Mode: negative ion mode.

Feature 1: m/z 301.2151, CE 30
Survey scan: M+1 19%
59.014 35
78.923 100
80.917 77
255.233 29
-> Ion formula probably C20H29O2-. This scan alone may not settle the call. Some main peaks are unassigned, so the spectrum may be mixed. Observed at 1.0 min.

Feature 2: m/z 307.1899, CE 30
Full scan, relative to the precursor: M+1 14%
59.017 48
69.036 65 C4H5O-
78.917 55
80.918 98
85.028 43 C4H5O2-
129.057 35 C6H9O3-
141.088 18
165.128 100 C11H17O-
-> Ion formula probably C18H27O4-. Observed at 1.0 min.
Candidates for C18H28O4 [M-H]-, with the chance of each: CC1C=CC2=CCCCC2C1CCC(O)CC(O)CC(=O)O: 0.28; none of these: 0.72

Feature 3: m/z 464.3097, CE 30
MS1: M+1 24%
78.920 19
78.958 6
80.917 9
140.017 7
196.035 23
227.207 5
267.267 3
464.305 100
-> Ion formula C23H47NO6P-; adduct and structure open. This scan alone may not settle the call. Observed at 1.0 min.

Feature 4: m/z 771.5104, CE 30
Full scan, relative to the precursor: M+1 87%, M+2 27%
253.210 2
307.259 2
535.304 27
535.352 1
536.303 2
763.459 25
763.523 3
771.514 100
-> Ion formula probably C42H76O10P-. This scan alone may not settle the call. Observed at 1.0 min.

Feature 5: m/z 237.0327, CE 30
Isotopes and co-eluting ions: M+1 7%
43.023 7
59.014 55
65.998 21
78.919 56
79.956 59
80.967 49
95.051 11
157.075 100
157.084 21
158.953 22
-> Likely inorganic or metal-containing ion. This scan alone may not settle the call. Observed at 1.0 min.

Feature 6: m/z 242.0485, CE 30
61.990 55
78.919 9
79.958 21
80.916 5
124.007 100 C2H6NO3S-
162.852 6
-> Ion formula probably C10H12NO4S-. Likely class: Benzene and substituted derivatives. Observed at 1.0 min.

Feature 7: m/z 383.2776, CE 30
347.257 100 C22H35O3-
365.268 6 C22H37O4-
-> C22H39O5-; most likely C22H40O5 as [M-H]-. No structure assigned. Likely class: Fatty Acyls. The spectrum may be mixed. Observed at 1.0 min.
Candidates for C22H40O5 [M-H]-, with the chance of each: CCCCC(C)CC(O)CCC1C(O)CC(=O)C1CCCCCCC(=O)O (in silico): 0.07; CCCCC(C)(O)CC=CC1C(O)CC(=O)C1CCCCCCC(O)CO: 0.03; CCCCC(C)(C)C(O)CCC1C(O)CC(=O)C1CCCCCCC(=O)O (in silico): 0.03; none of these: 0.87

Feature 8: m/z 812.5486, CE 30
716.521 18 C39H75NO8P-
738.504 100 C41H73NO8P-
752.555 26
-> Ion formula probably C44H79NO10P-. Likely class: Glycerophospholipids. Observed at 1.0 min.

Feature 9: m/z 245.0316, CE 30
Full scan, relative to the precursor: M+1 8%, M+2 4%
59.014 14 C2H3O2-
71.017 7
80.917 7
83.013 5 C4H3O2-
96.960 100 HO4S-
111.008 14 C5H3O3-
140.009 10
155.032 4
245.034 18 precursor
-> Ion formula probably C6H13O8S-. Observed at 1.0 min.

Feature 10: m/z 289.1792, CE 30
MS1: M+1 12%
59.014 21 C2H3O2-
79.020 12 C5H3O-
80.915 35
80.922 21
81.039 25
83.049 74 C5H7O-
107.085 19 C8H11-
123.082 31 C8H11O-
125.094 47
143.074 42
155.074 17
159.115 23
161.133 100 C12H17-
227.179 35 C17H23-
-> Ion formula C18H25O3-; adduct and structure open. This scan alone may not settle the call. Observed at 1.0 min.

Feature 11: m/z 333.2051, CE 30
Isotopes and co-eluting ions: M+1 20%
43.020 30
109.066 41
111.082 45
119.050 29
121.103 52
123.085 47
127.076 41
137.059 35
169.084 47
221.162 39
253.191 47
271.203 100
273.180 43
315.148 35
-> Ion formula C20H29O4-; adduct and structure open. Some main peaks are unassigned, so the spectrum may be mixed. Observed at 1.0 min.

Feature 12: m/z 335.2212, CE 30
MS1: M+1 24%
43.019 40 C2H3O-
59.014 56 C2H3O2-
69.034 30 C4H5O-
84.023 50
97.028 40 C5H5O2-
123.083 39 C8H11O-
125.097 29 C8H13O-
134.073 26
147.080 54 C10H11O-
169.087 29 C9H13O3-
179.142 31 C12H19O-
255.215 37
273.218 100
291.231 26 C19H31O2-
-> Ion formula C20H31O4-; adduct and structure open. Likely class: Fatty Acyls. Observed at 1.0 min.

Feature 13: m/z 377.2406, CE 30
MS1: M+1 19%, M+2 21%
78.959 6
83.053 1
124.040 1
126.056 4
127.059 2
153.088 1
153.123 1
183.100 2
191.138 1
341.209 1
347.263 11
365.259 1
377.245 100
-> Ion formula C19H38O5P-; adduct and structure open. This scan alone may not settle the call. Observed at 1.0 min.

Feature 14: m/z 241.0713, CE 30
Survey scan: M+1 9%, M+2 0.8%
41.006 4
42.000 44 CNO-
78.920 31
80.917 44
81.956 16
97.972 5
99.008 8
112.990 12
159.087 25
198.067 100 C11H8N3O-
241.071 33 precursor
-> Tentatively lumichrome, Cc1cc2nc3[nH]c(=O)[nH]c(=O)c3nc2cc1C (C12H10N4O2, [M-H]-). This scan alone may not settle the call. Observed at 1.0 min.
Candidates for C12H10N4O2 [M-H]-, with the chance of each: lumichrome, Cc1cc2nc3[nH]c(=O)[nH]c(=O)c3nc2cc1C: 0.67; 6,9-dimethyl-1H-benzo[g]pteridine-2,4-dione, Cc1ccc(C)c2nc3c(=O)[nH]c(=O)[nH]c3nc12: 0.03; none of these: 0.30

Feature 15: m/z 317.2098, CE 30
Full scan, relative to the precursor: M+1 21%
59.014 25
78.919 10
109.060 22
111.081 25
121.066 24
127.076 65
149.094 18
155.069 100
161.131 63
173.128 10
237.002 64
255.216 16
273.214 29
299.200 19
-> Ion formula C20H29O3-; adduct and structure open. Some main peaks are unassigned, so the spectrum may be mixed. Observed at 1.0 min.

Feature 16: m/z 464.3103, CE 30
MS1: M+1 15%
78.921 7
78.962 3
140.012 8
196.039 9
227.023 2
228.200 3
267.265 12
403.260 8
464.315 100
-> Ion formula C23H47NO6P-; adduct and structure open. Observed at 1.0 min.

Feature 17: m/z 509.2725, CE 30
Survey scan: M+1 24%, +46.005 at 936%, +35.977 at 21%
78.917 5
89.023 7 C3H5O3-
112.985 6
119.032 4
161.045 15 C6H9O5-
175.149 8 C13H19-
179.052 5 C13H7O-
229.196 42 C17H25-
253.092 100 C9H17O8-
255.239 6
273.184 44 C18H25O2-
464.321 17
-> Likely the lipid MGMG 18:5 (C27H42O9, [M-H]-). Observed at 1.0 min.

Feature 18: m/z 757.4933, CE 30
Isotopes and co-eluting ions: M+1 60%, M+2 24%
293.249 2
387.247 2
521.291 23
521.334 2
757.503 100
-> Formula candidates: C41H74O10P- 0.22. Observed at 1.0 min.

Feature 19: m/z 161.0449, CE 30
41.005 24
57.034 100 C3H5O-
59.013 19 C2H3O2-
69.034 27 C4H5O-
71.013 20 C3H3O2-
78.917 13
97.028 11 C5H5O2-
99.926 6
116.936 6
161.043 14 precursor
-> C6H9O5-; most likely C6H10O5 as [M-H]-. No structure assigned. Observed at 1.0 min.
Candidates for C6H10O5 [M-H]-, with the chance of each: 5,6-dihydroxy-2-oxohexanoic acid, O=C(O)C(=O)CCC(O)CO: 0.07; 1,6-anhydro-b-glucose, OC1C2COC(O2)C(O)C1O: 0.04; 3-hydroxy-5-(hydroxymethyl)oxolane-3-carboxylic acid, O=C(O)C1(O)COC(CO)C1: 0.03; none of these: 0.86

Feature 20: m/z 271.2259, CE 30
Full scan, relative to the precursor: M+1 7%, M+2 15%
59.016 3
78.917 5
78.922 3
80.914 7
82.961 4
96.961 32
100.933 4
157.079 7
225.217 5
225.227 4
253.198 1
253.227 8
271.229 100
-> Ion formula probably C16H31O3-. This scan alone may not settle the call. Observed at 1.1 min.

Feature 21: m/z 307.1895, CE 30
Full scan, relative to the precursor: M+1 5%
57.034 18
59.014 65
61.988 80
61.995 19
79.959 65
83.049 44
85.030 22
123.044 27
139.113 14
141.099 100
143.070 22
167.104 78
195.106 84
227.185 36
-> Ion formula probably C18H27O4-. This scan alone may not settle the call. Some main peaks are unassigned, so the spectrum may be mixed. Observed at 1.1 min.

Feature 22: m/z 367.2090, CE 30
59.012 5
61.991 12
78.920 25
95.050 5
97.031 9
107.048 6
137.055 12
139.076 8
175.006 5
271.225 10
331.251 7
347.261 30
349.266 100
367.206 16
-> Ion formula C20H31O6-; adduct and structure open. This scan alone may not settle the call. Some main peaks are unassigned, so the spectrum may be mixed. The spectrum may be mixed. Observed at 1.1 min.

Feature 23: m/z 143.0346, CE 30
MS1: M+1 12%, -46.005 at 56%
41.004 30 C2HO-
43.019 54 C2H3O-
44.999 9 CHO2-
51.024 7 C4H3-
55.019 11 C3H3O-
57.034 4 C3H5O-
59.015 14 C2H3O2-
67.020 5 C4H3O-
69.033 5 C4H5O-
71.015 15 C3H3O2-
79.018 10 C5H3O-
80.916 100
83.015 6 C4H3O2-
87.010 5
-> Ion formula C6H7O4-; adduct and structure open. Observed at 1.1 min.

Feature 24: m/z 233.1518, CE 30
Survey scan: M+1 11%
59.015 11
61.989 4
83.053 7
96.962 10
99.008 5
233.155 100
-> Ion formula probably C15H21O2-. Observed at 1.1 min.

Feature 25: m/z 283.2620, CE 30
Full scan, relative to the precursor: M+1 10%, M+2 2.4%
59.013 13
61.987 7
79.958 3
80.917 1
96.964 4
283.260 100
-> Ion formula C18H35O2-; adduct and structure open. Observed at 1.1 min.

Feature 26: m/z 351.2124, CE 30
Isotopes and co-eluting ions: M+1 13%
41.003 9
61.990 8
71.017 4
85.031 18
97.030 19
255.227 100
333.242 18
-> Fragments with one fitting formula: 85.031 C4H5O2-, 41.003 C2HO-. Observed at 1.1 min.

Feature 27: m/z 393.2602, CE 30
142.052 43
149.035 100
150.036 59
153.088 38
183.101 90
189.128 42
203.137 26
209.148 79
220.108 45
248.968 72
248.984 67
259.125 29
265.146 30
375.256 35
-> Ion formula probably C23H37O5-. Another ion of the same compound would help confirm this. The spectrum may be mixed. Observed at 1.1 min.

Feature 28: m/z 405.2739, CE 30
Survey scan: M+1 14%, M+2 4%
78.958 1 O3P-
96.971 1 H2O4P-
134.985 1 C3H4O4P-
227.030 1
405.275 100 precursor
-> Ion formula probably C21H42O5P-. Observed at 1.1 min.
Candidates for C21H43O5P [M-H]-, with the chance of each: phosphono henicosanoate, CCCCCCCCCCCCCCCCCCCCC(=O)OP(=O)(O)O: 0.37; 1-octadecoxyprop-1-enyl dihydrogen phosphate, CC=C(OCCCCCCCCCCCCCCCCCC)OP(=O)(O)O: 0.04; none of these: 0.59

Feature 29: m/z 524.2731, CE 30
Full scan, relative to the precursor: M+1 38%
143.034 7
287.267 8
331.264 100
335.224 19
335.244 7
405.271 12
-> Formula candidates: C29H38N3O6- 0.13. Observed at 1.1 min.

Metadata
Species named by the depositors: Galaxea fascicularis, Clavularia inflata
Instrument: ABI Sciex 6600 TripleTOF
Sample metadata: treatment: control (27 °C); method: HILIC, negative mode; time: 72 h; material: whole coral holobiont; chromatography: HILIC; ACQUITY UPLC BEH Amide (100 x 2.1mm,1.7um)
Data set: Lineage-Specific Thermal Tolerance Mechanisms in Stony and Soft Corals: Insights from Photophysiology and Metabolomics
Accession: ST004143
